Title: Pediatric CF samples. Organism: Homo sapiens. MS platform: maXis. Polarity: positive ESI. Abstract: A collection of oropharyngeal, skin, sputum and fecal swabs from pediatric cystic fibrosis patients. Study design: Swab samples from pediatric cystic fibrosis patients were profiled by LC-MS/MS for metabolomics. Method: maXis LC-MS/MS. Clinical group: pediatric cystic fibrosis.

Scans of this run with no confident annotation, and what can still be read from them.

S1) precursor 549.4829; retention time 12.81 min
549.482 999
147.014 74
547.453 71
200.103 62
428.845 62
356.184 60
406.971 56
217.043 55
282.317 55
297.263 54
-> Ion formula probably C33H66NaO4+. Another ion of the same compound would help confirm this.

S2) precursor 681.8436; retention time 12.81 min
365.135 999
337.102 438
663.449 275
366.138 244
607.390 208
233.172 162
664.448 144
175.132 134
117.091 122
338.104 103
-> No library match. No confident formula. By mass alone: 117.091 C6H13O2+.

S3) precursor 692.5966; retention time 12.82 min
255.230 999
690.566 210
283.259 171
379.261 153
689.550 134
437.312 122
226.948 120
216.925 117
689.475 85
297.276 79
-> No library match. No confident formula.

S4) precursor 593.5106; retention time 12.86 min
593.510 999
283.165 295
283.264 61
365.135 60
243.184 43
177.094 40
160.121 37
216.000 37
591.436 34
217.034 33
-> Ion formula probably C35H70NaO5+. Another ion of the same compound would help confirm this.

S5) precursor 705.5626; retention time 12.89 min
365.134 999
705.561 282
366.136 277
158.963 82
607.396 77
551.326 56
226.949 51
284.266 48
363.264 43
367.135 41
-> Ion formula probably C41H78NaO7+. Another ion of the same compound would help confirm this.

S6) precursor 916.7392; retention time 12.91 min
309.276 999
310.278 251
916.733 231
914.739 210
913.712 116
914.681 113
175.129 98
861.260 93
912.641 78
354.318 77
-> Ion formula probably C59H98NO6+. A better scan would help confirm this.

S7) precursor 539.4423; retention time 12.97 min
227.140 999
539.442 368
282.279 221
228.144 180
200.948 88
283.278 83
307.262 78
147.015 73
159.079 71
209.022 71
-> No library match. No confident formula.
